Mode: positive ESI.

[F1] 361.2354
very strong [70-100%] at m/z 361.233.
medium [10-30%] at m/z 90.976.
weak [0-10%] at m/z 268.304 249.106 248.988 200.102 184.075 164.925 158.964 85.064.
Ion formula probably C20H34NaO4+. A better scan would help confirm this. Retention 6.4 min.

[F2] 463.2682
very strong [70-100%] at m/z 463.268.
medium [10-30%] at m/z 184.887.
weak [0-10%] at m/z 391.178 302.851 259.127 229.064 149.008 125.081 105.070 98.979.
Ion formula probably C24H40NaO7+. A better scan would help confirm this. Retention 6.5 min.

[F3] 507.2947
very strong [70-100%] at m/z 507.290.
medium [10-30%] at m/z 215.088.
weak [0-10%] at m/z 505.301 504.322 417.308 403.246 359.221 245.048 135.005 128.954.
Ion formula probably C26H44NaO8+. A better scan would help confirm this. Retention 6.5 min.

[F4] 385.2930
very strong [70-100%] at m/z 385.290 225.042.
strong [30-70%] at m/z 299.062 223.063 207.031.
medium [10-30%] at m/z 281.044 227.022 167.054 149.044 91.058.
Reads as siloxane background ion. Retention 6.5 min.

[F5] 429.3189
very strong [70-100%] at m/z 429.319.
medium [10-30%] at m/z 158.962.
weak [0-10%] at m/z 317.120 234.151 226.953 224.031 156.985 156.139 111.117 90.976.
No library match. Formula: undetermined. Small ions: 156.139 C9H18NO+, 111.117 C8H15+. Retention 6.6 min.

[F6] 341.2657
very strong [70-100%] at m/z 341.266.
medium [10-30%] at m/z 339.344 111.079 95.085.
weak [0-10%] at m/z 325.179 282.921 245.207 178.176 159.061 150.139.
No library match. Formula: undetermined. Small ions: 95.085 C7H11+. Retention 6.6 min.

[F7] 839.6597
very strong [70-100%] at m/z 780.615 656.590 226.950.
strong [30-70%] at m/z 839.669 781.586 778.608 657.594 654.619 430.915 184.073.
Tentatively the lipid PC O-40:5 (C48H88NO7P, [M+NH4]+). A better scan would help confirm this. Retention 6.6 min.
Assigned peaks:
184.073 C5H15NO4P+
654.619 C44H80NO2+ (loss of C4H12NO5P)
778.608 C46H85NO6P+ (loss of C2H7NO)
780.615 C45H85N2O6P+•
781.586 C44H82N2O7P+ (loss of C4H10)
839.669 C48H92N2O7P+ (precursor)

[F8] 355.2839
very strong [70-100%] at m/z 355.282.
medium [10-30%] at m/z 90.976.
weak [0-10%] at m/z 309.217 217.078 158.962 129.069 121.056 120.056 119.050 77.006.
Ion formula probably C21H39O4+. A better scan would help confirm this. Retention 6.7 min.

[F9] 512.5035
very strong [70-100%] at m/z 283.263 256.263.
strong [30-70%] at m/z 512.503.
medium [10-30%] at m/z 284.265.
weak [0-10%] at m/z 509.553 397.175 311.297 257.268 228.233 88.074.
Ion formula C32H66NO3+; adduct and structure open. A better scan would help confirm this. Retention 6.7 min.
Assigned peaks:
228.233 C14H30NO+
256.263 C16H34NO+
283.263 C18H35O2+
512.503 C32H66NO3+ (precursor)

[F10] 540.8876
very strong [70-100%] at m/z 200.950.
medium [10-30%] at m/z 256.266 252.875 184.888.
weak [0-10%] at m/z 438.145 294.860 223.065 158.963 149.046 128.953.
Reads as inorganic or metal-containing ion. A better scan would help confirm this. Retention 6.7 min.

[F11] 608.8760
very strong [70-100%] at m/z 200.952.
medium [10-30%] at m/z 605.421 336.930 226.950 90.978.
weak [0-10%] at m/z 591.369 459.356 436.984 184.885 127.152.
Reads as inorganic or metal-containing ion. Retention 6.8 min.

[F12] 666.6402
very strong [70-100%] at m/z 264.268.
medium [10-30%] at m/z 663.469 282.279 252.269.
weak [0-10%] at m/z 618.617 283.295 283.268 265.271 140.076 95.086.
Probably Cer 42:1;O3, C42H83NO4, as [M+H]+. Retention 6.8 min.
Assigned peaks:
95.086 C7H11+
252.269 C17H34N+
264.268 C18H34N+
282.279 C18H36NO+
618.617 C41H80NO2+ (loss of CH4O2)

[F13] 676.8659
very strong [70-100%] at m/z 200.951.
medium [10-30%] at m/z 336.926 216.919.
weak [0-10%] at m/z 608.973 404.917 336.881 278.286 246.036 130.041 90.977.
Reads as inorganic or metal-containing ion. A better scan would help confirm this. Retention 6.8 min.

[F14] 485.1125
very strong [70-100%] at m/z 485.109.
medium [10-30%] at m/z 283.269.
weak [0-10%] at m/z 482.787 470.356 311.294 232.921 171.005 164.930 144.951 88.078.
Ion formula probably C23H21F3N2NaO3S+. Another ion of the same compound would help confirm this. Retention 6.8 min.

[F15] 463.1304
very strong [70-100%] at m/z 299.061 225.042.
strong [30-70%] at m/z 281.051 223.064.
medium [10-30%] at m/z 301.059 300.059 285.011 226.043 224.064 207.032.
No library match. Formula: undetermined. Retention 6.8 min.

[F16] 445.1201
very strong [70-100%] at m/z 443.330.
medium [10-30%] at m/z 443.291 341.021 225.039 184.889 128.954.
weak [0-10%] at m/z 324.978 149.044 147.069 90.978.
Ion formula probably C23H20F3N2O2S+. Another ion of the same compound would help confirm this. Much of the strong signal is not assigned to this ion. Retention 6.8 min.

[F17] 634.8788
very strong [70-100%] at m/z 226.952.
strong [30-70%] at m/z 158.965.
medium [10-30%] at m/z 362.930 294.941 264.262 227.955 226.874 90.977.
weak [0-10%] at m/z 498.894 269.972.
Reads as inorganic or metal-containing ion. Retention 6.9 min.

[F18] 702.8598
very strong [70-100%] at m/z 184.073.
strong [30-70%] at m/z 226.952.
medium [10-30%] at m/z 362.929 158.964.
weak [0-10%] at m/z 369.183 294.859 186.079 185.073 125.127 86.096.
Probably not a sample metabolite as such: salt cluster ion, C7H14O21P2Na9+. A better scan would help confirm this. Retention 6.9 min.

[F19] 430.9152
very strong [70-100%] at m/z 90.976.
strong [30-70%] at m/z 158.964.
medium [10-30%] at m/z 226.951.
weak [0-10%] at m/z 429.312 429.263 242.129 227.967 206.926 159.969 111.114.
Probably not a sample metabolite as such: salt cluster ion, C6H6O12Na7+. Retention 6.9 min.

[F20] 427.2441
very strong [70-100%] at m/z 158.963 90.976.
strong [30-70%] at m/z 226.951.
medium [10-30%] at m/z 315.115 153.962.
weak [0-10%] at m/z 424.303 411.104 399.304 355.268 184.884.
Ion formula probably C24H36NaO5+. A better scan would help confirm this. Much of the strong signal is not assigned to this ion. Retention 6.9 min.

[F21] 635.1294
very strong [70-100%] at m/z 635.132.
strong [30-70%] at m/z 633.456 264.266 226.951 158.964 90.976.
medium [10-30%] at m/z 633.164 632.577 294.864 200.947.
Reads as inorganic or metal-containing ion. A better scan would help confirm this. Retention 6.9 min.

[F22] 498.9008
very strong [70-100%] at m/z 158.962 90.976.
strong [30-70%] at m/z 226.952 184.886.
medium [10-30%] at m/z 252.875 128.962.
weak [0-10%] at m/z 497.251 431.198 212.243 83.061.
Reads as inorganic or metal-containing ion. Retention 6.9 min.

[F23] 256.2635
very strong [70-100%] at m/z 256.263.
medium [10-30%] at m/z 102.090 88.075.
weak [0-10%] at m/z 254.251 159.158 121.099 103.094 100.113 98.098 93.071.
C16H34NO+; most likely C16H33NO as [M+H]+. No structure assigned. Retention 6.9 min.

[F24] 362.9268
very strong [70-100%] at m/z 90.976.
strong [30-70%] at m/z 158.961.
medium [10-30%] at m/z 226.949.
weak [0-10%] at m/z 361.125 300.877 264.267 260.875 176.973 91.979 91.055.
Reads as inorganic or metal-containing ion. Retention 7.0 min.

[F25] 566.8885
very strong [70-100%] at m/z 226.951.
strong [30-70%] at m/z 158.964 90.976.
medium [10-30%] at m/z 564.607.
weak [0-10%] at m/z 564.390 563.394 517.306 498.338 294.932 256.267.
Reads as inorganic or metal-containing ion. Retention 7.0 min.

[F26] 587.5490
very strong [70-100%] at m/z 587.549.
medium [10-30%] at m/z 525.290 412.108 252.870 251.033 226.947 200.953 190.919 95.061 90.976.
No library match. Formula: undetermined. Small ions: 95.061 C5H7N2+. Retention 7.0 min.

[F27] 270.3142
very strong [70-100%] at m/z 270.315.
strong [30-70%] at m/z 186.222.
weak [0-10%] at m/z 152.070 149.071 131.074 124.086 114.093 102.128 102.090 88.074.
Ion formula C18H40N+; adduct and structure open. Class: Organonitrogen compounds. A better scan would help confirm this. Retention 7.0 min.
Assigned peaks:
102.128 C6H16N+ (loss of C12H24)
186.222 C12H28N+ (loss of C6H12)
270.315 C18H40N+ (precursor)

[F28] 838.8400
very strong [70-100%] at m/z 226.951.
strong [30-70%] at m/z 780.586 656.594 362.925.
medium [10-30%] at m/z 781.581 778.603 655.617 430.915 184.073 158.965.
Probably not a sample metabolite as such: salt cluster ion, C12H8O20F6Na11+. A better scan would help confirm this. Retention 7.0 min.

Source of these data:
Acquired on: maXis
Study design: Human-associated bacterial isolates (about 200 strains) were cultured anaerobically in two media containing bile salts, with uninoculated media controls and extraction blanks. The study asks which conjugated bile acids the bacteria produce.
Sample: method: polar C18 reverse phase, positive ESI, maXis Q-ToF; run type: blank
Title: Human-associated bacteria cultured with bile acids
